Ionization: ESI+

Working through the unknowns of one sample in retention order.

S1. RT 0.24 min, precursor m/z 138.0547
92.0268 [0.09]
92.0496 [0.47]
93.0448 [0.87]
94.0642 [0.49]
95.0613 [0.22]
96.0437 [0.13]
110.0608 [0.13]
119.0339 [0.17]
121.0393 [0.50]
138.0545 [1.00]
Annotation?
Ion formula C7H8NO2+; adduct and structure open.

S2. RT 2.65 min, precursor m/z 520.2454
147.0432 [0.31] <C9H7O2+>
151.0400 [0.38]
208.0972 [0.54] <C11H14NO3+>
218.1196 [0.23]
222.1132 [0.13] <C12H16NO3+>
239.0889 [0.43]
279.1690 [0.15]
425.2063 [1.00] <C24H29N2O5+ (C5H5NO lost)>
426.2083 [0.20]
520.2440 [0.15] <C29H34N3O6+ (precursor)>
What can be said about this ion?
Ion formula probably C29H34N3O6+.

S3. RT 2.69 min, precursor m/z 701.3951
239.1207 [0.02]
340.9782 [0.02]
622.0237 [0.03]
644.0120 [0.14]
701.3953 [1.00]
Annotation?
Ion formula C30H62NaO16+; adduct and structure open. Another ion of the same compound would help confirm this.

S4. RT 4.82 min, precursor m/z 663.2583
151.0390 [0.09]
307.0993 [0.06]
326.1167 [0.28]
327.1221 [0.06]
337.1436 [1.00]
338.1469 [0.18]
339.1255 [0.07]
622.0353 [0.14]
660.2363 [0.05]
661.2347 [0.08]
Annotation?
Candidate ion formulas, none certain: C32H43N2O11S+ (score 0.19, explains 84%). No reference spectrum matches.

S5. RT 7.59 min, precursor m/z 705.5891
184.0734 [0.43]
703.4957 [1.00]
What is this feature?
Ion formula probably C39H82N2O6P+. Much of the strong signal is not assigned to this ion.

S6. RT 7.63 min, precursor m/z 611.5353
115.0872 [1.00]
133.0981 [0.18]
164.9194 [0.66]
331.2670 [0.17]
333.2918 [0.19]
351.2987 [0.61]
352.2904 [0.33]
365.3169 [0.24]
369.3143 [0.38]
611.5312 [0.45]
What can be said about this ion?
Tentatively CCCCCCCCCCCCCCCCC(=O)OC(CCCCCC)CCCCCCC(=O)NC(CCCN)C(=O)O or a related isomer (C36H70N2O5, [M+H]+).

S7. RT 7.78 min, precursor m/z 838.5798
266.2839 [0.74] <C18H36N+>
267.2898 [0.08]
280.2647 [0.08]
284.2945 [0.14] <C18H38NO+>
286.0678 [0.18] <C8H17NO8P+>
508.3018 [1.00] <C24H47NO8P+>
509.3061 [0.39]
510.3040 [0.09]
820.5785 [0.09]
838.5723 [0.08] <C43H85NO12P+ (precursor)>
What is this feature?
Ion formula probably C43H85NO12P+.

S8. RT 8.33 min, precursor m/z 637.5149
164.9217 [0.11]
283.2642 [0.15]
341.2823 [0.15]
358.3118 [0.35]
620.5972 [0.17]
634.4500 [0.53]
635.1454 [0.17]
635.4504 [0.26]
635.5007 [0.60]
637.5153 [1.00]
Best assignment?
No confident formula. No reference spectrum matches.

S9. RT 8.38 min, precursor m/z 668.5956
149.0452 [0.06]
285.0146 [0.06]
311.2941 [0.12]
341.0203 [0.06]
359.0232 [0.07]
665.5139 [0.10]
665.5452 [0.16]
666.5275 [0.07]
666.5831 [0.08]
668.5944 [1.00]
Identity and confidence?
Ion formula C42H79NNaO3+; adduct and structure open. Another ion of the same compound would help confirm this.

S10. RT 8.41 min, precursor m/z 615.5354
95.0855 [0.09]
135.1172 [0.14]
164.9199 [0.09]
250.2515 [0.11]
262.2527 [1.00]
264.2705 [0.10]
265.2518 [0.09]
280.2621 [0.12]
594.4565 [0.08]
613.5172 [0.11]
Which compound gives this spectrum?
Ion formula probably C40H71O4+. Much of the strong signal is not assigned to this ion.

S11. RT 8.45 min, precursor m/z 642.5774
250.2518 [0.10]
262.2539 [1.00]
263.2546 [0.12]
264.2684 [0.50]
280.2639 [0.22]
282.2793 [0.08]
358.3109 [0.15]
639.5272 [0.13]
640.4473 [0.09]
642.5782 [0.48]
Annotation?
Candidate ion formulas, none certain: C37H76N3O5+ (score 0.08, explains 39%). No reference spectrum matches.

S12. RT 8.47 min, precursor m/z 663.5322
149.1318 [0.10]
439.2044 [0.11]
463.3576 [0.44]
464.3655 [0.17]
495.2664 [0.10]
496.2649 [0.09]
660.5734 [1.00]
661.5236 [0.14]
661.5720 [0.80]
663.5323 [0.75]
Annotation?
By mass alone: 149.1318 C11H17+. No confident formula. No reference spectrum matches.

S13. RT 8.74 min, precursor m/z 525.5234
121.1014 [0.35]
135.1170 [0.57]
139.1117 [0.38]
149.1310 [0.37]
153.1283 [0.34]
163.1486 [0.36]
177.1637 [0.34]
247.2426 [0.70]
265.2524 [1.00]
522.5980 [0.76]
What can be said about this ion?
By mass alone: 163.1486 C12H19+, 139.1117 C9H15O+, 135.1170 C10H15+, 121.1014 C9H13+. No confident formula. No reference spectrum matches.

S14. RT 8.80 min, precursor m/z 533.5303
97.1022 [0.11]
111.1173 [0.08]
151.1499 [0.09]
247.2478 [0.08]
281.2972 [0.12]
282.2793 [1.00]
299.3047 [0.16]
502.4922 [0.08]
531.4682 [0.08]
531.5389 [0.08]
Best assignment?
C36H69O2+; most likely C36H68O2 as [M+H]+. No structure assigned. Much of the strong signal is not assigned to this ion.

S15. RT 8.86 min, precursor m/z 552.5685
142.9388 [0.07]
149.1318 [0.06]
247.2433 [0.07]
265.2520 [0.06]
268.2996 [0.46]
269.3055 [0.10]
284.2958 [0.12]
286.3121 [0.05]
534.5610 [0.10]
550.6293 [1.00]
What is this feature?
C36H74NO2+; most likely C36H73NO2 as [M+H]+. No structure assigned.

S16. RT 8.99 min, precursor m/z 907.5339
553.2208 [1.00] <C33H30N4NaO3+>
554.2236 [0.29]
597.2099 [0.07] <C34H30N4NaO5+>
625.4836 [0.06]
628.2276 [0.07]
629.2361 [0.24] <C35H34N4NaO6+>
630.2376 [0.18]
905.6146 [0.04]
905.7128 [0.05]
907.5270 [0.22] <C55H72N4NaO6+ (precursor)>
What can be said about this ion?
Ion formula probably C55H72N4NaO6+.
Structure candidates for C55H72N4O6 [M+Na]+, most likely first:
  Pheophytin-b, C=Cc1c(C)c2cc3nc(c4c5[nH]c(cc6nc(cc1[nH]2)C(C=O)=C6CC)c(C)c5C(=O)C4C(=O)OC)C(CCC(=O)OCC=C(C)CCCC(C)CCCC(C)CCCC(C)C)C3C 0.12
  none of these 0.88

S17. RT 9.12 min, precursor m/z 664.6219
187.0362 [0.35]
252.2690 [0.32] <C17H34N+>
264.2689 [1.00] <C18H34N+>
265.2733 [0.19]
282.2814 [0.18]
463.3578 [0.12]
495.2686 [0.09]
628.6016 [0.10] <C42H78NO2+ (2 H2O lost)>
661.5720 [0.14]
662.5875 [0.30]
Which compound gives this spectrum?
Ion formula probably C42H82NO4+. The call may need more than this one scan.

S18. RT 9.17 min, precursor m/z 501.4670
97.1018 [0.13] <C7H13+>
149.0944 [0.07]
165.0913 [1.00] <C10H13O2+>
166.0937 [0.12]
232.1290 [0.08]
430.3818 [0.31] <C29H50O2+•>
431.3856 [0.12]
498.4333 [0.26]
499.4410 [0.21]
501.4668 [0.11] <C34H61O2+ (precursor)>
What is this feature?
Tentatively Cc1c(C)c2c(c(C)c1O)CCC(C)(CCCC(C)CCCC(C)CCCC(C)CCCC(C)C)O2 or a related isomer (C34H60O2, [M+H]+). Likely class: Prenol lipids.
Structure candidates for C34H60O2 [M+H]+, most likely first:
  Cc1c(C)c2c(c(C)c1O)CCC(C)(CCCC(C)CCCC(C)CCCC(C)CCCC(C)C)O2 0.28
  Cc1c(C)c2c(c(C)c1OCCC(C)C)CCC(C)(CCCC(C)CCCC(C)CCCC(C)C)O2 0.06
  none of these 0.66

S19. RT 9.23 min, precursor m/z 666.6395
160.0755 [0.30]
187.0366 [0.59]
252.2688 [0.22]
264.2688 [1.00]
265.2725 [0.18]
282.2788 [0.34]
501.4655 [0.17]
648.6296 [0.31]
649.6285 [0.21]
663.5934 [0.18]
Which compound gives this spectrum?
Likely the lipid Cer 42:1;O3 (C42H83NO4, [M+H]+).

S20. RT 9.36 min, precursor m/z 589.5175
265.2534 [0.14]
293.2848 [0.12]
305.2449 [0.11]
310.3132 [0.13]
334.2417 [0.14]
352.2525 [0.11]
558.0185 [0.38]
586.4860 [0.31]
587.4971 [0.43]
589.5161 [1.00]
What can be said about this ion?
Ion formula probably C36H70NaO4+. Another ion of the same compound would help confirm this.

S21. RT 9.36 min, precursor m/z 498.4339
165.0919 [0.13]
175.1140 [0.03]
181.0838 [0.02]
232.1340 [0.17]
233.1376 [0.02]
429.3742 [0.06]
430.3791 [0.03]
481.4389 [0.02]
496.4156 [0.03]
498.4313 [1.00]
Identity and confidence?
No confident formula. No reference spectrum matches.

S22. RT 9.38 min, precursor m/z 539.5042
109.1016 [0.20] <C8H13+>
121.1014 [0.27] <C9H13+>
135.1163 [0.27] <C10H15+>
149.1330 [0.24] <C11H17+>
247.2419 [0.45] <C18H31+>
265.2536 [0.45] <C18H33O+>
282.2793 [1.00]
283.2818 [0.22]
299.3051 [0.20]
311.2954 [0.28] <C20H39O2+>
What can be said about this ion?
Ion formula probably C34H67O4+. Likely class: Fatty Acyls.

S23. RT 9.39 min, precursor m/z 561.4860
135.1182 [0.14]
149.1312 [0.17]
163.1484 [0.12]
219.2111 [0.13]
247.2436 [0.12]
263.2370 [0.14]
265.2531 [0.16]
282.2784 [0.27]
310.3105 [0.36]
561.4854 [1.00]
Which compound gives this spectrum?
Ion formula probably C36H65O4+. A better scan would help confirm this.

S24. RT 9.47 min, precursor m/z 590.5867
224.2379 [0.15] <C15H30N+>
236.2377 [1.00] <C16H30N+>
237.2404 [0.16]
247.2433 [0.22]
250.2529 [0.35] <C17H32N+>
254.2473 [0.16] <C16H32NO+>
264.2679 [0.16] <C18H34N+>
265.2528 [0.18] <C18H33O+>
310.3107 [0.34] <C20H40NO+>
587.5030 [0.22]
What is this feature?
Ion formula probably C39H76NO2+. Another ion of the same compound would help confirm this.

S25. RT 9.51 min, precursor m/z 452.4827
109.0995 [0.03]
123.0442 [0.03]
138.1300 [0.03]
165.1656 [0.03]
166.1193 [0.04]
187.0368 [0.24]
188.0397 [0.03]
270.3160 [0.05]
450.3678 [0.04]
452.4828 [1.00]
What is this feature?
Ion formula probably C30H62NO+.

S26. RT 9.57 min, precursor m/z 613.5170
95.0860 [0.01] <C7H11+>
223.0621 [0.01]
236.2371 [0.02]
237.2426 [0.01]
255.2538 [0.01]
303.2293 [0.07] <C18H32NaO2+>
304.2346 [0.01]
333.2769 [0.11] <C20H38NaO2+>
334.2773 [0.02]
613.5167 [1.00] <C38H70NaO4+ (precursor)>
Best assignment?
Ion formula probably C38H70NaO4+.

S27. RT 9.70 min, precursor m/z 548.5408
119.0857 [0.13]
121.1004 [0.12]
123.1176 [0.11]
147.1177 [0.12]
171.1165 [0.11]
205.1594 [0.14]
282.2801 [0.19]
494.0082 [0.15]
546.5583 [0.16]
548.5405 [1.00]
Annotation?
Ion formula probably C36H70NO2+.

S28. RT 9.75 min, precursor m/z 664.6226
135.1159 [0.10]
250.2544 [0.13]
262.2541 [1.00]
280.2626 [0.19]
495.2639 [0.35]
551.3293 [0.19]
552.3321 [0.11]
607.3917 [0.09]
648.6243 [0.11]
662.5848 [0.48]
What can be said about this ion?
Ion formula probably C42H82NO4+.

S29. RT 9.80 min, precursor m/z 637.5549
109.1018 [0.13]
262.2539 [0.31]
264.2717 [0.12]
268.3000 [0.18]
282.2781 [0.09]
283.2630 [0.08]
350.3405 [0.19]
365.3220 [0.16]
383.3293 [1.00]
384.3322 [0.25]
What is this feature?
By mass alone: 109.1018 C8H13+. No confident formula. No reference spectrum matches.

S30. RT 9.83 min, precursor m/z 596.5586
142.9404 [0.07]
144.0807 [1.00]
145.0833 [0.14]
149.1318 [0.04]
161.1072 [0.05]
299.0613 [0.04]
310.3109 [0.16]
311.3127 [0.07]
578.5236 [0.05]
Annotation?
By mass alone: 161.1072 C10H13N2+, 144.0807 C10H10N+. No confident formula. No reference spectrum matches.

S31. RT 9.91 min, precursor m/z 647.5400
173.0955 [1.00] <C12H13O+>
174.1022 [0.10]
175.1117 [0.20] <C12H15O+>
176.1141 [0.08]
215.9301 [0.08]
236.9461 [0.08]
393.3169 [0.63] <C28H41O+>
394.3219 [0.34] <C28H42O+•>
630.6245 [0.08]
645.5614 [0.07]
Identity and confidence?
Ion formula probably C44H71O3+.
